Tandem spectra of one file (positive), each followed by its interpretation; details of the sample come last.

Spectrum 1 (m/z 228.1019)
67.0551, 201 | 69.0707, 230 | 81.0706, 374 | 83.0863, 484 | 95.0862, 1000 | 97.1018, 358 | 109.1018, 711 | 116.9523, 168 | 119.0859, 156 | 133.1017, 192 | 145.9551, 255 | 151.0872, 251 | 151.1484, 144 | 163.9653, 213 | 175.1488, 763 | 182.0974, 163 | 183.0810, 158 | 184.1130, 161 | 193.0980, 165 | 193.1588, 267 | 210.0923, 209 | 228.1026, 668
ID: Ion C14H14NO2+, likely [M+H]+ of C14H13NO2; structure open. tR 12.4 min.

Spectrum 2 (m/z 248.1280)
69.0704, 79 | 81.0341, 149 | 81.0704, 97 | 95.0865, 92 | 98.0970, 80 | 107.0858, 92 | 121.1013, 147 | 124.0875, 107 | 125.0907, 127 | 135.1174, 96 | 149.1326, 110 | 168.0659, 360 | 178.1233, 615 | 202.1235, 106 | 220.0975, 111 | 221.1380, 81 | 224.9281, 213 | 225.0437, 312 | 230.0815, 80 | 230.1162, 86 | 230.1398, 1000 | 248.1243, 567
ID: Losses from the precursor: C2H4 to 220.0975, CH2O2 to 202.1235. Small ions: 168.0659 C8H10NO3+, 149.1326 C11H17+, 135.1174 C10H15+, 124.0875 C6H10N3+, 121.1013 C9H13+, 107.0858 C8H11+, 98.0970 C6H12N+, 95.0865 C7H11+, 81.0704 C6H9+, 81.0341 C5H5O+, 69.0704 C5H9+. Formula: undetermined. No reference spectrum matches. tR 12.4 min.

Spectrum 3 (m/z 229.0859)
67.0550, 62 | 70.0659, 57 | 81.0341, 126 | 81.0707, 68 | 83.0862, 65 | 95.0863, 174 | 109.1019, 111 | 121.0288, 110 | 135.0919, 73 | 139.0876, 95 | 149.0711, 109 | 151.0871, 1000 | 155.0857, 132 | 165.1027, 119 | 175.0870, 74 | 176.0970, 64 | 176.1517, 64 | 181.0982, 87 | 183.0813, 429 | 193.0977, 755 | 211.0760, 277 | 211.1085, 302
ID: Ion formula probably C14H13O3+. tR 12.5 min.

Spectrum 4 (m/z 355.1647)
67.0551, 335 C5H7+ | 81.0707, 450 C6H9+ | 83.0864, 279 C6H11+ | 93.0705, 326 C7H9+ | 95.0862, 406 C7H11+ | 107.0860, 291 C8H11+ | 109.1016, 278 C8H13+ | 111.0809, 311 C7H11O+ | 121.1016, 336 C9H13+ | 125.0965, 251 C8H13O+ | 133.1019, 298 C10H13+ | 135.1172, 269 C10H15+ | 147.1173, 274 C11H15+ | 149.1330, 292 C11H17+ | 162.0918, 546 C10H12NO+ | 177.1282, 394 C12H17O+ | 258.8641, 271 | 277.2171, 945 | 281.1656, 283 C18H21N2O+ | 295.2273, 429 | 308.9014, 346 | 309.1604, 1000 C19H21N2O2+
ID: Ion formula probably C20H23N2O4+. tR 12.5 min.

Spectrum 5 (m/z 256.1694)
60.0453, 79 C2H6NO+ | 69.0705, 70 C5H9+ | 81.0340, 32 C5H5O+ | 88.0765, 195 C4H10NO+ | 108.0448, 94 C6H6NO+ | 131.0495, 66 C9H7O+ | 142.0501, 58 | 145.1021, 33 C11H13+ | 172.1127, 38 C12H14N+ | 178.1064, 107 | 182.0973, 174 C13H12N+ | 188.1077, 329 C12H14NO+ | 196.1153, 50 | 200.1078, 494 C13H14NO+ | 210.0935, 127 | 210.1134, 35 | 214.0863, 37 | 214.1236, 73 C14H16NO+ | 228.1030, 242 | 228.1760, 111 C16H22N+ | 238.1296, 82 | 256.1700, 1000 precursor
ID: Ion formula probably C17H22NO+. tR 12.5 min.

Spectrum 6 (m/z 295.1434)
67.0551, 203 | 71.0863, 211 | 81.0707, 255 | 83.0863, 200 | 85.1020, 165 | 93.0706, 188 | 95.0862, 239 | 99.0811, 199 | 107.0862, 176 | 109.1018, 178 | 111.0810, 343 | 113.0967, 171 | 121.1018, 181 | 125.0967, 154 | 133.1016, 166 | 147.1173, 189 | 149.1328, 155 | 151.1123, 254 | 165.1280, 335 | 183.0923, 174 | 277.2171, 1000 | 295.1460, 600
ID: Small ions: 165.1280 C11H17O+, 151.1123 C10H15O+, 149.1328 C11H17+, 147.1173 C11H15+, 133.1016 C10H13+, 125.0967 C8H13O+, 121.1018 C9H13+, 113.0967 C7H13O+, 111.0810 C7H11O+, 109.1018 C8H13+, 107.0862 C8H11+, 99.0811 C6H11O+, 95.0862 C7H11+, 93.0706 C7H9+, 85.1020 C6H13+, 83.0863 C6H11+, 81.0707 C6H9+, 71.0863 C5H11+, 67.0551 C5H7+. Formula: undetermined. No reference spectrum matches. tR 12.4 min.

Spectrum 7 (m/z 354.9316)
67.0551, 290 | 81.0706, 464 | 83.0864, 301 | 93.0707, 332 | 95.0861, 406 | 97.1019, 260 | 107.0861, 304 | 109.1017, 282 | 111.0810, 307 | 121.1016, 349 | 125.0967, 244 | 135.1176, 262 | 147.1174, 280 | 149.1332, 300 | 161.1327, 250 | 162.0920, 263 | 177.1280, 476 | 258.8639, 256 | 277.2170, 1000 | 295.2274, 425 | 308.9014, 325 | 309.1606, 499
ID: Small ions: 149.1332 C11H17+, 147.1174 C11H15+, 135.1176 C10H15+, 125.0967 C8H13O+, 121.1016 C9H13+, 111.0810 C7H11O+, 109.1017 C8H13+, 107.0861 C8H11+, 97.1019 C7H13+, 95.0861 C7H11+, 93.0707 C7H9+, 83.0864 C6H11+, 81.0706 C6H9+. Formula: undetermined. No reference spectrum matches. tR 12.5 min.

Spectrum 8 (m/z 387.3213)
70.0660, 169 C4H8N+ | 95.0862, 30 | 105.0343, 30 | 105.0704, 60 C8H9+ | 115.0873, 1000 C5H11N2O+ | 116.0712, 97 C5H10NO2+ | 133.0980, 58 C5H13N2O2+ | 141.0664, 34 | 144.0658, 55 C6H10NO3+ | 222.1323, 38 | 351.3008, 60
ID: [M+H]+ of C21H42N2O4; a weak lead is 3-hydroxyhexadecanoyl ornithine, CCCCCCCCCCCCCC(O)CC(=O)NC(CCCN)C(=O)O or something close to it. Likely class: Carboxylic acids and derivatives. tR 12.5 min.
Structure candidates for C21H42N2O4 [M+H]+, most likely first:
  3-hydroxyhexadecanoyl ornithine, CCCCCCCCCCCCCC(O)CC(=O)NC(CCCN)C(=O)O: 54%
  none of these: 46%

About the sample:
Source given for the study: cereal vinegar sediment (food)
Mass spectrometer: Q Exactive HF-X
Sample metadata: material: cereal vinegar sediment; method: positive mode, HSS T3, Q Exactive HF-X; extract: 80% methanol
Project: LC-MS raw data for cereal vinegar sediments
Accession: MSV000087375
